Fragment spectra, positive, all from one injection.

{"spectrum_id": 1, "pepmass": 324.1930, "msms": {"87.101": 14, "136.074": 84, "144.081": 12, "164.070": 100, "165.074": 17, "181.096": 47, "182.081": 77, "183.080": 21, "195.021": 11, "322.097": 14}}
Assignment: Ion formula probably C16H26N3O4+. A better scan would help confirm this. Confidence 0.72. Retention time: 1.0 min.
Annotated peaks: 136.074 = C8H10NO+ (loss of C8H16N2O3); 144.081 = C10H10N+ (loss of C6H16N2O4); 164.070 = C9H10NO2+ (loss of C7H16N2O2); 181.096 = C9H13N2O2+ (loss of C7H13NO2); 182.081 = C9H12NO3+ (loss of C7H14N2O); 183.080 = C13H11O+ (loss of C3H15N3O3)

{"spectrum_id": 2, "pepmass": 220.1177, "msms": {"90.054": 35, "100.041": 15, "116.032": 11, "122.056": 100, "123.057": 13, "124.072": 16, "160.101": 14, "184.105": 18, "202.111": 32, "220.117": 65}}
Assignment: [M+H]+ of C9H17NO5; best candidate, uncertain: pantothenic acid, CC(C)(CO)C(O)C(=O)NCCC(=O)O. Confidence 0.56. Retention time: 0.6 min.
Annotated peaks: 90.054 = C3H8NO2+ (loss of C6H10O3); 220.117 = C9H18NO5+ precursor
Structure candidates for C9H17NO5 [M+H]+, most likely first: pantothenic acid, CC(C)(CO)C(O)C(=O)NCCC(=O)O 0.56; other 0.44

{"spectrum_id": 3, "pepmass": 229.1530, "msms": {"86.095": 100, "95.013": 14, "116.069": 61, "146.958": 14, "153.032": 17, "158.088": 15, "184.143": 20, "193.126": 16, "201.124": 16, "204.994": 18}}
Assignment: Fragments with one fitting formula: 116.069 C5H10NO2+, 86.095 C5H12N+. Possible markers: 86.095 (leucine or isoleucine immonium). Formula candidates: C11H21N2O3+ 0.22. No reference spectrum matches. Retention time: 0.9 min.

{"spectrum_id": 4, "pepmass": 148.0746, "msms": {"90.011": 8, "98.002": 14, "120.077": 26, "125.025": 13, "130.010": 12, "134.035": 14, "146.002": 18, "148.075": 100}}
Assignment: Ion formula probably C9H10NO+. A better scan would help confirm this. Retention time: 1.0 min.

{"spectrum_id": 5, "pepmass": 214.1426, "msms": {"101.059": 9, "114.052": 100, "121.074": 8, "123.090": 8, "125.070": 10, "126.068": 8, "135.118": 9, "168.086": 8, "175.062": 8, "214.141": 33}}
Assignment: Ion formula probably C11H20NO3+. A better scan would help confirm this. Some main peaks are unassigned, so the spectrum may be mixed. Retention time: 0.6 min.

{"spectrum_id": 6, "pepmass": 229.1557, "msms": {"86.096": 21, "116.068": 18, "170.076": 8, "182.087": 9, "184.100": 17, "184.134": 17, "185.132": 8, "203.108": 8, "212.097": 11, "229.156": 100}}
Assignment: The ion is C11H21N2O3+. A better scan would help confirm this. Retention time: 0.8 min.

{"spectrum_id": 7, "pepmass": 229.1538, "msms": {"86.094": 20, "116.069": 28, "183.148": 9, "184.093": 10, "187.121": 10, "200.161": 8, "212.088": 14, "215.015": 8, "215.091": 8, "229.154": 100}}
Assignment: Ion formula probably C11H21N2O3+. Retention time: 0.8 min.

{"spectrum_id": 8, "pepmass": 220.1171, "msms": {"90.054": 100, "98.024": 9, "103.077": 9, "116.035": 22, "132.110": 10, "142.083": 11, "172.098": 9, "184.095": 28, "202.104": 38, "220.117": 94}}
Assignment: [M+H]+ of C9H17NO5, probably pantothenic acid, CC(C)(CO)C(O)C(=O)NCCC(=O)O. Likely class: Organooxygen compounds. A better scan would help confirm this. Confidence 0.86. Retention time: 0.6 min.
Annotated peaks: 90.054 = C3H8NO2+ (loss of C6H10O3); 98.024 = C4H4NO2+ (loss of C5H14O3); 184.095 = C9H14NO3+ (loss of 2 H2O); 220.117 = C9H18NO5+ precursor
Structure candidates for C9H17NO5 [M+H]+, most likely first: pantothenic acid, CC(C)(CO)C(O)C(=O)NCCC(=O)O 0.86; other 0.14

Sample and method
Organism: Homo sapiens
Instrument: maXis
Sample metadata: extract: methanol-water (1:1); clinical group: liver cirrhosis; method: reverse phase C18, ESI positive, maXis II; material: feces
Study: twin study
